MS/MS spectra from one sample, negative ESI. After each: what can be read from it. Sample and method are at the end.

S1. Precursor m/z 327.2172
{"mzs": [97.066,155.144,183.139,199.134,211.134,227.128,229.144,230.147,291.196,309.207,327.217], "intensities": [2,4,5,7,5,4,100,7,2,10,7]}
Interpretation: The ion is C18H31O5-. Energy setting: 27.5.

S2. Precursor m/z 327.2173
{"mzs": [58.006,59.014,70.900,97.066,111.081,127.076,169.123,181.123,197.118,198.122,199.134,211.133,221.118,229.143,291.197,309.206,327.217], "intensities": [2,3,1,2,10,1,6,2,44,2,7,6,1,1,3,2,100], "assignment": ["","C2H3O2-","","C6H9O-","C7H11O-","","C10H17O2-","C11H17O2-","C11H17O3-","","C11H19O3-","","","","C18H27O3- loss of 2 H2O","","C18H31O5- (precursor)"]}
Interpretation: C18H31O5-; most likely C18H32O5 as [M-H]-. No structure assigned. Likely class: Fatty Acyls. Confidence 1.00. Energy setting: 27.5.

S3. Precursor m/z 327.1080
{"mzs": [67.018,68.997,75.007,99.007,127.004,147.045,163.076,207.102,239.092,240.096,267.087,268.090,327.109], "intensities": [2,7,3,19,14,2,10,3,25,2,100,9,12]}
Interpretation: Precursor loses C2H4O2 to 267.087. By mass alone: 127.004 C5H3O4-. Energy setting: 27.5.

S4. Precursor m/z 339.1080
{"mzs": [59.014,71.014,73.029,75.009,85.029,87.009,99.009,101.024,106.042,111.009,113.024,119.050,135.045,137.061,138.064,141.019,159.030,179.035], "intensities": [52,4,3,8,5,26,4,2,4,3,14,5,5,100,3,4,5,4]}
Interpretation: By mass alone: 159.030 C6H7O5-, 113.024 C5H5O3-, 87.009 C3H3O3-, 75.009 C2H3O3-, 59.014 C2H3O2-. Formula candidates: C10H20N4O7P- (93% of fragment height). Energy setting: 27.5.

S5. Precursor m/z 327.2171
{"mzs": [58.006,59.014,69.034,71.014,97.066,111.081,119.086,125.097,127.076,137.097,169.123,171.102,172.105,181.123,183.139,197.118,198.121,199.134,201.113,211.133,213.114,227.129,291.196,309.206,327.217], "intensities": [2,5,2,2,2,8,1,1,1,6,5,25,2,2,1,41,2,5,6,3,1,1,2,5,100], "assignment": ["","C2H3O2-","C4H5O-","","C6H9O-","C7H11O-","","","","C9H13O-","C10H17O2-","C9H15O3-","","","","C11H17O3-","","C11H19O3-","C10H17O4-","","","","C18H27O3- loss of 2 H2O","","C18H31O5- (precursor)"]}
Interpretation: C18H31O5-; most likely C18H32O5 as [M-H]-. No structure assigned. Confidence 0.94. Energy setting: 27.5.

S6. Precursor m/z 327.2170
{"mzs": [58.006,59.014,97.066,109.066,111.081,127.076,135.045,153.128,161.025,163.040,169.123,181.123,185.118,197.118,198.122,199.134,209.118,211.134,227.129,291.196,309.207,327.217], "intensities": [1,4,2,1,9,1,1,1,1,1,6,2,2,40,3,6,2,5,1,2,3,100], "assignment": ["","C2H3O2-","C6H9O-","","C7H11O-","","","","","","C10H17O2-","C11H17O2-","","C11H17O3-","","C11H19O3-","","C12H19O3-","","","C18H29O4- loss of H2O","C18H31O5- (precursor)"]}
Interpretation: C18H31O5-; most likely C18H32O5 as [M-H]-. No structure assigned. Likely class: Fatty Acyls. Confidence 0.99. Energy setting: 27.5.

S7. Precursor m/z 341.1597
{"mzs": [59.014,67.019,71.014,93.034,111.045,137.024,155.035,167.107,173.045,174.049,341.160], "intensities": [5,5,6,30,5,6,5,20,100,5,7], "assignment": ["C2H3O2-","C4H3O-","C3H3O2-","C6H5O-","C6H7O2-","C7H5O3-","C7H7O4-","C10H15O2-","C7H9O5-","","C17H25O7- (precursor)"]}
Interpretation: Best ion formula, uncertain: C17H25O7-. Confidence 0.51. Energy setting: 27.5.

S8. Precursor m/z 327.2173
{"mzs": [57.034,59.014,107.087,125.097,127.113,137.097,155.108,165.092,171.103,183.102,199.097,201.113,202.117,273.185,291.195,297.207,309.205,327.217], "intensities": [2,2,3,6,9,2,4,3,11,2,3,77,5,2,2,2,4,100], "assignment": ["","","","C8H13O-","C8H15O-","","C9H15O2-","C10H13O2-","C9H15O3-","","","C10H17O4-","","","","","","C18H31O5- (precursor)"]}
Interpretation: A weak lead: FA 18:2;O3, C18H32O5, [M-H]-. Confidence 0.59. Energy setting: 27.5.

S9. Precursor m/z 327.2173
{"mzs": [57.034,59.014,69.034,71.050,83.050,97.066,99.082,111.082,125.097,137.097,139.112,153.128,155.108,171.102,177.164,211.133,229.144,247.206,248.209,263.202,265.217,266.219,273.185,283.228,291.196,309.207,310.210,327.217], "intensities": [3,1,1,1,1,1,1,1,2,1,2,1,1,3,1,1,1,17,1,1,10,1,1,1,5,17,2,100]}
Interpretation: C18H31O5-; most likely C18H32O5 as [M-H]-. No structure assigned. Energy setting: 27.5.

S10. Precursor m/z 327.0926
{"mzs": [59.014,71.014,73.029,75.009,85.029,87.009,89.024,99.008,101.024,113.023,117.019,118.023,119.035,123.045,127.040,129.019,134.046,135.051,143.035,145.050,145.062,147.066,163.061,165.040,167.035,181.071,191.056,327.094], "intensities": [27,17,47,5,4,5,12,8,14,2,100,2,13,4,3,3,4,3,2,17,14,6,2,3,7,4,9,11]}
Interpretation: By mass alone: 101.024 C4H5O3-, 89.024 C3H5O3-, 75.009 C2H3O3-, 73.029 C3H5O2-, 71.014 C3H3O2-, 59.014 C2H3O2-. Formula candidates: C11H19O11- (68% of fragment height). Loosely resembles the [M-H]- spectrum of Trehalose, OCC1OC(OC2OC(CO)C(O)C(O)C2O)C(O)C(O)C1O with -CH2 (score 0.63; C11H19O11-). Energy setting: 27.5.

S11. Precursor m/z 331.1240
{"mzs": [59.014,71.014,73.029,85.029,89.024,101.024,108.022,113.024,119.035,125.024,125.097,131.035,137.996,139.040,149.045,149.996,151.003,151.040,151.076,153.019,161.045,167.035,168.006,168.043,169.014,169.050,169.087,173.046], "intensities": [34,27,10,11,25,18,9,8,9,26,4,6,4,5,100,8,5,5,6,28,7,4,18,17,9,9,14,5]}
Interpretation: By mass alone: 139.040 C7H7O3-, 131.035 C5H7O4-, 125.024 C6H5O3-, 113.024 C5H5O3-, 101.024 C4H5O3-, 89.024 C3H5O3-, 85.029 C4H5O2-, 73.029 C3H5O2-, 71.014 C3H3O2-, 59.014 C2H3O2-. Commonly read as 89.024 (lactate), though other structures fit. Energy setting: 27.5.

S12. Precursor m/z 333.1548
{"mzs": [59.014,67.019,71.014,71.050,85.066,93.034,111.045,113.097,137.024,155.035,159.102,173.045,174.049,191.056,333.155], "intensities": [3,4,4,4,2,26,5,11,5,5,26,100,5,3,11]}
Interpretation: By mass alone: 137.024 C7H5O3-, 113.097 C7H13O-, 93.034 C6H5O-. Commonly read as 93.034 (phenolate), though other structures fit. Energy setting: 27.5.

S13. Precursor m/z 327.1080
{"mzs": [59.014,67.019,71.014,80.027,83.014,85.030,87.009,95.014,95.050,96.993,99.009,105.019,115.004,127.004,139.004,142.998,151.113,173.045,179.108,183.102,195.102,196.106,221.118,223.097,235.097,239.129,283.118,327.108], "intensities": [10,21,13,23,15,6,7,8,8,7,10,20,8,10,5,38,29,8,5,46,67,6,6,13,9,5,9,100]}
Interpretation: Precursor loses CO2 to 283.118. By mass alone: 127.004 C5H3O4-, 115.004 C4H3O4-, 105.019 C3H5O4-, 99.009 C4H3O3-, 95.050 C6H7O-, 95.014 C5H3O2-, 87.009 C3H3O3-, 85.030 C4H5O2-, 83.014 C4H3O2-, 71.014 C3H3O2-, 67.019 C4H3O-, 59.014 C2H3O2-. Energy setting: 27.5.

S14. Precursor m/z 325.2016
{"mzs": [59.014,71.014,83.050,84.021,99.081,111.082,125.097,127.076,139.076,145.029,155.108,163.113,171.102,178.099,185.118,197.118,199.134,201.112,209.118,210.121,227.128,238.121,245.191,256.131,289.180,307.191,308.194,325.202], "intensities": [3,6,5,3,5,3,3,18,5,4,5,4,6,3,22,26,5,4,77,5,19,10,3,4,6,100,13,49], "assignment": ["","C3H3O2-","C5H7O-","","C6H11O-","","","C7H11O2-","C8H11O2-","","C9H15O2-","C11H15O-","C9H15O3-","","C10H17O3-","C11H17O3-","C11H19O3-","","C12H17O3-","","","C13H18O4-•","","","","","","C18H29O5- (precursor)"]}
Interpretation: C18H29O5-; most likely C18H30O5 as [M-H]-. No structure assigned. Confidence 0.99. Energy setting: 27.5.

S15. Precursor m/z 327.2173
{"mzs": [57.034,69.035,71.014,83.050,85.029,95.050,97.066,125.098,127.113,137.097,155.107,165.128,167.145,171.103,177.128,183.139,185.117,193.123,209.118,211.134,212.137,221.118,229.144,239.129,291.196,309.205,325.001,327.217], "intensities": [2,1,1,1,7,1,5,1,1,2,2,1,1,13,1,4,1,1,2,24,2,3,14,2,4,2,1,100], "assignment": ["C3H5O-","C4H5O-","","","C4H5O2-","","C6H9O-","C8H13O-","C8H15O-","C9H13O-","C9H15O2-","","","C9H15O3-","","C11H19O2-","","C12H17O2-","C12H17O3-","C12H19O3-","","","C12H21O4- loss of C6H10O","C13H19O4- loss of C5H12O","","","","C18H31O5- (precursor)"]}
Interpretation: Likely the lipid FA 18:2;O3 (C18H32O5, [M-H]-). Confidence 0.72. Energy setting: 27.5.

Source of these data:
Study organism: Osmanthus fragrans
Acquired on: Q Exactive
Dataset: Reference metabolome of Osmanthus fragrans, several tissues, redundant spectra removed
